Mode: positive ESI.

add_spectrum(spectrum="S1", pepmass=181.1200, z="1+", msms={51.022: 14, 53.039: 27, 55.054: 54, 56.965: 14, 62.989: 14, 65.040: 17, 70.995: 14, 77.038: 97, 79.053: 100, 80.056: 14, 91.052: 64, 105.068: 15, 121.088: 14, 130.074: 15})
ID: Ion C11H17O2+, likely [M+H]+ of C11H16O2; structure open. Elutes at 1541 s.
Peaks:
- m/z 105.068 C8H9+ loss of C3H8O2
- m/z 79.053 C6H7+
- m/z 77.038 C6H5+
- m/z 55.054 C4H7+
- m/z 53.039 C4H5+
- m/z 51.022 C4H3+
Candidates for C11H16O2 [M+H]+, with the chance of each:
- Dihydroactinidiolide, CC1(C)CCCC2(C)OC(=O)C=C12: 0.09
- [(2E,4E)-hexa-2,4-dienyl] 3-methylbut-2-enoate, CC=CC=CCOC(=O)C=C(C)C: 0.07
- 4-deoxy-11-methylphomapyrone C, CCc1ccc(C(C)CC)oc1=O: 0.06
- something else: 0.78

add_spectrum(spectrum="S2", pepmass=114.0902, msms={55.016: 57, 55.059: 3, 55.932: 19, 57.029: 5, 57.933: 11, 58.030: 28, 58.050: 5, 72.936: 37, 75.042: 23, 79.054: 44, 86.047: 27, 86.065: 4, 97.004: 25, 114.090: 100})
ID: Tentative composition C6H12NO+. Some main peaks are unassigned, so the spectrum may be mixed. Elutes at 1541 s.

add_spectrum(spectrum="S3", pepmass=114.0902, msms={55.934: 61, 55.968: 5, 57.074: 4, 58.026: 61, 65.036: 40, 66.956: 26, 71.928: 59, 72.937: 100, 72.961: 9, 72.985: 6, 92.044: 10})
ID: Tentative composition C6H12NO+. Some main peaks are unassigned, so the spectrum may be mixed. Elutes at 1542 s.

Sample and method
Species: Brachypodium distachyon
Acquired on: 6520 Quadrupole Time-of-Flight LC/MS
Study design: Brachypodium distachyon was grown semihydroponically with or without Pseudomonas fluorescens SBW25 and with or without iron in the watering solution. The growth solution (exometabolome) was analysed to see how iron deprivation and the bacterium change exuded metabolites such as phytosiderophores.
Strain: Bd21 and SBW25
Material: plant growth solution
Project: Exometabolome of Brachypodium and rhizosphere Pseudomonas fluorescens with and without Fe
Tags: Grass, Pseudomonas, Iron deficiency, Phytosiderophore
